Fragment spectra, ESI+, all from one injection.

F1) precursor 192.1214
60.045 19 C2H6NO+
70.065 18 C4H8N+
74.060 39 C3H8NO+
84.081 57 C5H10N+
105.963 25
107.960 26
128.019 46
128.071 36 C6H10NO2+
132.102 30 C6H14NO2+
192.123 100 precursor
Best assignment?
Ion C8H18NO4+, likely [M+H]+ of C8H17NO4; structure open. Estimated probability 0.80. RT 0.3 min.

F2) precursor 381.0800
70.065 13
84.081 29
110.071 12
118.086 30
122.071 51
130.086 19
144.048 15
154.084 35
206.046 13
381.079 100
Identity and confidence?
Low-mass fragments fit 118.086 C5H12NO2+, 84.081 C5H10N+, 70.065 C4H8N+. Possible markers: 84.081 (lysine or pipecolate immonium), 70.065 (proline immonium). No formula scored well. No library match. RT 0.3 min.

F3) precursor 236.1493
70.066 39 C4H8N+
72.081 49 C4H10N+
74.060 40 C3H8NO+
84.045 27 C4H6NO+
84.081 82 C5H10N+
86.097 30 C5H12N+
98.975 32
104.107 85 C5H14NO+
130.086 26 C6H12NO2+
236.149 100 precursor
What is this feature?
Ion formula probably C10H22NO5+. Estimated probability 0.53. RT 0.3 min.
Ranked candidates for C10H22NO5 [M]+: C[N+](C)(C)CCOC1OC(CO)C(O)C1O (in silico), p=0.06 | C[N+](C)(C)CCOC1OCC(O)C(O)C1O (in silico), p=0.04 | other, p=0.90

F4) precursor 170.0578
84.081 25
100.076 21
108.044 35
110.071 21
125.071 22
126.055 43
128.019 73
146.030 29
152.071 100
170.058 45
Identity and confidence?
Ion formula probably C4H13NO4P+. The call may need more than this one scan. Much of the strong signal is not assigned to this ion. RT 0.3 min.

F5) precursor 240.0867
70.066 26 C4H8N+
72.081 28 C4H10N+
84.081 94 C5H10N+
86.097 22
101.060 23 C5H9O2+
110.071 30
126.055 24 C6H8NO2+
130.086 42
140.034 100 C6H6NO3+
240.085 83 precursor
Identity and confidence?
Ion C11H14NO5+, likely [M+H]+ of C11H13NO5; structure open. Estimated probability 0.82. RT 0.3 min.

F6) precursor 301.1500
70.066 24 C4H8N+
84.081 17 C5H10N+
97.028 12 C5H5O2+
104.107 18 C5H14NO+
110.071 13 C5H8N3+
116.071 13 C5H10NO2+
118.086 12 C5H12NO2+
184.064 100 C11H8N2O+•
243.170 47
301.149 31 precursor
Which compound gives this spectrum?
Ion formula probably C12H21N4O5+. Estimated probability 0.69. RT 0.3 min.

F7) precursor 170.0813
84.081 12 C5H10N+
89.071 16
100.076 11 C5H10NO+
100.112 11
108.044 18 C6H6NO+
125.071 19
126.055 26 C6H8NO2+
128.019 13
152.071 53 C8H10NO2+
170.081 100 precursor
What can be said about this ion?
Ion C8H12NO3+, likely [M+H]+ of C8H11NO3; structure open. Estimated probability 0.90. RT 0.3 min.
Ranked candidates for C8H11NO3 [M+H]+: pyridoxine, Cc1ncc(CO)c(CO)c1O, p=0.26 | 1-(2-hydroxyethyl)-2H-pyridine-5-carboxylic acid, O=C(O)C1=CN(CCO)CC=C1, p=0.05 | 1-(2,3-dihydro-1,3-oxazol-2-yl)-4-hydroxypent-1-en-3-one, CC(O)C(=O)C=CC1NC=CO1, p=0.04 | other, p=0.65

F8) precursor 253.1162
72.081 16 C4H10N+
84.081 18 C5H10N+
118.065 13 C8H8N+
120.081 100 C8H10N+
136.076 28 C8H10NO+
137.046 68
165.055 27 C9H9O3+
182.081 45 C9H12NO3+
208.061 41 C10H10NO4+
253.118 18 precursor
Best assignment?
Tentatively H-Phe-Ser-OH, NC(Cc1ccccc1)C(=O)NC(CO)C(=O)O or a related isomer (C12H16N2O4, [M+H]+). Class: Carboxylic acids and derivatives. Estimated probability 0.52. RT 0.5 min.
Ranked candidates for C12H16N2O4 [M+H]+: H-Phe-Ser-OH, NC(Cc1ccccc1)C(=O)NC(CO)C(=O)O, p=0.40 | CC(N)C(=O)NC(Cc1ccc(O)cc1)C(=O)O, p=0.07 | other, p=0.53

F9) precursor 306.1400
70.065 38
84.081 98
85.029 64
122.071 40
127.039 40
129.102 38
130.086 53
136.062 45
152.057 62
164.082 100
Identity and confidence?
Low-mass fragments fit 85.029 C4H5O2+, 84.081 C5H10N+, 70.065 C4H8N+. Possible markers: 84.081 (lysine or pipecolate immonium), 70.065 (proline immonium). No formula scored well. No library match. RT 0.5 min.

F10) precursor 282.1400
70.065 31 C4H8N+
72.081 100 C4H10N+
84.081 42 C5H10N+
120.081 36 C8H10N+
136.062 83
136.076 17 C8H10NO+
137.046 21
169.059 23 C5H10N2NaO3+
182.081 17 C9H12NO3+
282.142 53 precursor
Best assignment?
Ion C11H21N3NaO4+, likely [M+Na]+ of C11H21N3O4; structure open. A better scan would help confirm this. Estimated probability 0.74. RT 0.6 min.

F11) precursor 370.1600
70.065 62 C4H8N+
84.081 100 C5H10N+
86.096 64 C5H12N+
110.071 35 C5H8N3+
116.071 74 C5H10NO2+
130.086 38 C6H12NO2+
136.076 33 C8H10NO+
164.071 44 C9H10NO2+
182.081 41 C9H12NO3+
227.102 66 C10H15N2O4+
What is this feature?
Ion formula probably C14H25N3NaO7+. This ion alone may not settle the call. Estimated probability 0.69. RT 0.6 min.

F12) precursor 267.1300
70.065 36 C4H8N+
84.081 36 C5H10N+
86.097 48 C5H12N+
107.049 27 C7H7O+
120.081 31 C8H10N+
122.071 27
123.044 92 C7H7O2+
165.055 53 C9H9O3+
206.118 100
267.134 88 precursor
Which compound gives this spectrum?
Ion formula probably C11H20N2NaO4+. This ion alone may not settle the call. Estimated probability 0.82. RT 0.6 min.

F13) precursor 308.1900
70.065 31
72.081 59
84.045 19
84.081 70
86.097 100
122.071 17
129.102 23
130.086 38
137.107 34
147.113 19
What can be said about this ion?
Low-mass fragments fit 137.107 C8H13N2+, 86.097 C5H12N+, 84.081 C5H10N+, 84.045 C4H6NO+, 72.081 C4H10N+, 70.065 C4H8N+. Possible markers: 86.097 (leucine or isoleucine immonium), 84.081 (lysine or pipecolate immonium), 84.045 (glutamate or glutamine fragment). Ranked ion formulas (unconfirmed): C14H30NO4S+ 0.10. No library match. RT 0.7 min.

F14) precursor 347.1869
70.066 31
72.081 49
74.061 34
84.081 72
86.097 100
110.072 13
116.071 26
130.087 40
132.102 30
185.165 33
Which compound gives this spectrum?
Low-mass fragments fit 116.071 C5H10NO2+, 86.097 C5H12N+, 84.081 C5H10N+, 74.061 C3H8NO+, 72.081 C4H10N+, 70.066 C4H8N+. Possible markers: 86.097 (leucine or isoleucine immonium), 84.081 (lysine or pipecolate immonium), 70.066 (proline immonium). No formula scored well. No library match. RT 0.8 min.

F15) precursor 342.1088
70.066 21 C4H8N+
84.081 44 C5H10N+
86.097 44
95.060 19 C5H7N2+
110.071 99 C5H8N3+
156.077 44 C6H10N3O2+
178.073 40 C9H10N2O2+•
187.039 45 C11H7O3+
296.103 58 C16H14N3O3+
342.109 100 precursor
What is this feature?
Ion C17H16N3O5+, likely [M+H]+ of C17H15N3O5; structure open. Estimated probability 0.73. RT 1.5 min.

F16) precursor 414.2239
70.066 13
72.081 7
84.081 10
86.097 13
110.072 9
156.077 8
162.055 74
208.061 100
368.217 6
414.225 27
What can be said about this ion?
Ranked ion formulas (unconfirmed): C19H32N3O7+ 0.71. The first would be C19H31N3O7 as [M+H]+. Assuming C19H32N3O7+: assigned ions: 368.217 C18H30N3O5+, 208.061 C10H10NO4+, 162.055 C9H8NO2+, 156.077 C6H10N3O2+, 110.072 C5H8N3+, 86.097 C5H12N+, 84.081 C5H10N+, 72.081 C4H10N+, 70.066 C4H8N+. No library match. RT 1.5 min.

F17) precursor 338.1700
70.066 77 C4H8N+
72.081 65 C4H10N+
84.081 84 C5H10N+
86.097 100 C5H12N+
120.081 56 C8H10N+
136.076 59 C8H10NO+
145.097 61 C6H13N2O2+
164.071 86 C9H10NO2+
173.092 52 C7H13N2O3+
182.081 94 C9H12NO3+
Best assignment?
Ion C16H24N3O5+, likely [M+H]+ of C16H23N3O5; structure open. Estimated probability 0.90. RT 1.5 min.

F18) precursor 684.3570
70.065 41 C4H8N+
74.060 16 C3H8NO+
116.071 16 C5H10NO2+
209.092 9 C10H13N2O3+
213.123 100 C10H17N2O3+
227.103 9
230.114 16
299.123 10
337.150 8
373.174 11
What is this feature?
Ion C30H50N7O11+, likely [M+H]+ of C30H49N7O11; structure open. Estimated probability 0.89. RT 1.8 min.
Ranked candidates for C30H49N7O11 [M+H]+: CC(=O)NC(C(=O)NC(C(=O)NC(CCC(N)=O)C(=O)NC(C(=O)N1CCCC1C(=O)N1CCCC1C(=O)O)C(C)C)C(C)O)C(C)O (in silico), p=0.20 | other, p=0.80

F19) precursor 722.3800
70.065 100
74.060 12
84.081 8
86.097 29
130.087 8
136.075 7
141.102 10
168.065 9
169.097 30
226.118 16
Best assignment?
Low-mass fragments fit 86.097 C5H12N+, 84.081 C5H10N+, 74.060 C3H8NO+, 70.065 C4H8N+. Possible markers: 86.097 (leucine or isoleucine immonium), 70.065 (proline immonium). No formula scored well. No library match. RT 1.9 min.

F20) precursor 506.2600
70.066 74 C4H8N+
72.081 51 C4H10N+
74.060 13 C3H8NO+
84.081 23 C5H10N+
86.097 100 C5H12N+
110.071 13 C5H8N3+
116.071 16 C5H10NO2+
129.103 12 C6H13N2O+
136.076 20 C8H10NO+
185.092 15 C8H13N2O3+
Which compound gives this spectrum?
Tentatively CCC(C)C(NC(=O)C1CCCN1C(=O)C(N)CC(N)=O)C(=O)NC(Cc1ccc(O)cc1)C(=O)O or a related isomer (C24H35N5O7, [M+H]+). Estimated probability 0.51. RT 1.9 min.
Ranked candidates for C24H35N5O7 [M+H]+: CCC(C)C(NC(=O)C1CCCN1C(=O)C(N)CC(N)=O)C(=O)NC(Cc1ccc(O)cc1)C(=O)O, p=0.36 | CC(C)CC(NC(=O)C1CCCN1C(=O)C(N)CC(N)=O)C(=O)NC(Cc1ccc(O)cc1)C(=O)O, p=0.06 | other, p=0.58

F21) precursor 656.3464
70.066 22 C4H8N+
84.081 18 C5H10N+
86.097 16 C5H12N+
112.112 6 C7H14N+
116.070 7 C5H10NO2+
136.076 5 C8H10NO+
466.270 17
495.296 100
496.300 40
510.561 5
Annotation?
Ion formula probably C26H54N7O8S2+. This ion alone may not settle the call. Estimated probability 0.61. RT 2.0 min.

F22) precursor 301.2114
70.065 17 C4H8N+
72.081 15 C4H10N+
84.081 56 C5H10N+
86.097 33 C5H12N+
130.086 25 C6H12NO2+
142.123 9 C8H16NO+
196.169 50 C12H22NO+
241.190 20 C13H25N2O2+
259.201 11 C13H27N2O3+
301.211 100 precursor
What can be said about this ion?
Ion C15H29N2O4+, likely [M+H]+ of C15H28N2O4; structure open. Estimated probability 0.83. RT 2.0 min.
Ranked candidates for C15H28N2O4 [M+H]+: CCCCCCC(=O)NCCCCC(NC(C)=O)C(=O)O (in silico), p=0.15 | CCCCCCC(=O)NC(CCCCNC(C)=O)C(=O)O (in silico), p=0.03 | other, p=0.82

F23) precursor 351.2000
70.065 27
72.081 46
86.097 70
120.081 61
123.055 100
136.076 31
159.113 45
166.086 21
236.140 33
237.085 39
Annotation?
Low-mass fragments fit 120.081 C8H10N+, 86.097 C5H12N+, 72.081 C4H10N+, 70.065 C4H8N+. Possible markers: 120.081 (phenylalanine immonium), 86.097 (leucine or isoleucine immonium), 70.065 (proline immonium). No formula scored well. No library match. RT 2.0 min.

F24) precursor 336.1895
70.066 66 C4H8N+
72.081 75 C4H10N+
84.081 55 C5H10N+
86.097 100 C5H12N+
120.081 41 C8H10N+
143.118 76 C7H15N2O+
159.092 48 C10H11N2+
170.060 28 C11H8NO+
171.113 25 C8H15N2O2+
203.091 25
Best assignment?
Tentatively Ala-Val-Phe, CC(N)C(=O)NC(C(=O)NC(Cc1ccccc1)C(=O)O)C(C)C or a related isomer (C17H25N3O4, [M+H]+). Estimated probability 0.50. RT 2.1 min.
Ranked candidates for C17H25N3O4 [M+H]+: Gly-Leu-Phe, CC(C)CC(NC(=O)CN)C(=O)NC(Cc1ccccc1)C(=O)O, p=0.08 | Ala-Val-Phe, CC(N)C(=O)NC(C(=O)NC(Cc1ccccc1)C(=O)O)C(C)C, p=0.06 | Val-Ala-Phe, CC(NC(=O)C(N)C(C)C)C(=O)NC(Cc1ccccc1)C(=O)O, p=0.04 | other, p=0.82

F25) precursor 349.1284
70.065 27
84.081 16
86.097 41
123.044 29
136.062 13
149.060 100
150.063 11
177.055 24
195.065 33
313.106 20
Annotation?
Neutral losses: 2 H2O to 313.106. Low-mass fragments fit 86.097 C5H12N+, 84.081 C5H10N+, 70.065 C4H8N+. Possible markers: 86.097 (leucine or isoleucine immonium), 84.081 (lysine or pipecolate immonium), 70.065 (proline immonium). No formula scored well. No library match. RT 2.1 min.

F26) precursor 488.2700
70.066 50 C4H8N+
72.081 57 C4H10N+
84.081 31 C5H10N+
86.097 100 C5H12N+
116.071 17 C5H10NO2+
120.081 19 C8H10N+
129.102 13 C6H13N2O+
143.118 14 C7H15N2O+
270.181 14 C13H24N3O3+
400.173 16 C17H26N3O8+
Best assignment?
Ion C21H38N5O8+, likely [M+H]+ of C21H37N5O8; structure open. Estimated probability 0.89. RT 2.1 min.

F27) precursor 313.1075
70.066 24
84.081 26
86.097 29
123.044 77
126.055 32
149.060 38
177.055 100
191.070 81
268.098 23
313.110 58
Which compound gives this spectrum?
Low-mass fragments fit 86.097 C5H12N+, 84.081 C5H10N+, 70.066 C4H8N+. Possible markers: 86.097 (leucine or isoleucine immonium), 84.081 (lysine or pipecolate immonium), 70.066 (proline immonium). No formula scored well. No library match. RT 2.3 min.

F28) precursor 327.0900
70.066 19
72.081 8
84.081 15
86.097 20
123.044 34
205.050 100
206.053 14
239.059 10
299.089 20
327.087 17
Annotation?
Low-mass fragments fit 86.097 C5H12N+, 84.081 C5H10N+, 72.081 C4H10N+, 70.066 C4H8N+. Possible markers: 86.097 (leucine or isoleucine immonium), 70.066 (proline immonium). Ranked ion formulas (unconfirmed): C10H16N4NaO7+ 0.09. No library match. RT 2.3 min.

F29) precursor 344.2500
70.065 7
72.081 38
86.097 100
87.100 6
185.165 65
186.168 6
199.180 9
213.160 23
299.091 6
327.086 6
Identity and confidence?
Low-mass fragments fit 86.097 C5H12N+, 72.081 C4H10N+, 70.065 C4H8N+. Possible markers: 86.097 (leucine or isoleucine immonium). No formula scored well. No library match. RT 2.3 min.

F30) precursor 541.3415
70.065 72 C4H8N+
72.081 39 C4H10N+
84.081 19 C5H10N+
86.097 51 C5H12N+
100.076 100 C5H10NO+
171.149 42 C9H19N2O+
206.118 48 C12H16NO2+
215.139 26 C10H19N2O3+
300.192 25 C14H26N3O4+
541.339 75 precursor
Annotation?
Ion C30H45N4O5+, likely [M+H]+ of C30H44N4O5; structure open. Class: Phenols. A better scan would help confirm this. Estimated probability 0.77. RT 2.4 min.
Ranked candidates for C30H44N4O5 [M+H]+: CC(=O)NCCCNCCCCN(CCCNC(=O)CCc1ccc(O)cc1)C(=O)CCc1ccc(O)cc1 (in silico), p=0.14 | other, p=0.86

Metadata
Organism: Mus musculus
Mass spectrometer: Q Exactive
Preparation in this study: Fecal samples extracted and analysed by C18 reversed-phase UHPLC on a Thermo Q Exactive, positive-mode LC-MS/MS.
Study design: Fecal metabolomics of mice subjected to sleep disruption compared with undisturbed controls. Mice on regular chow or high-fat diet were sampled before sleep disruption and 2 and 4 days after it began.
Latitude and longitude as deposited: 42.06 N, 87.67 W
Time: day 2 of sleep disruption
Strain: C57BL/6N
Treatment: control (no sleep disruption)
Method: C18 RP UHPLC, Q Exactive, positive mode
Medium: regular chow diet
Material: feces
Project: ONR MouseStudy
Accession: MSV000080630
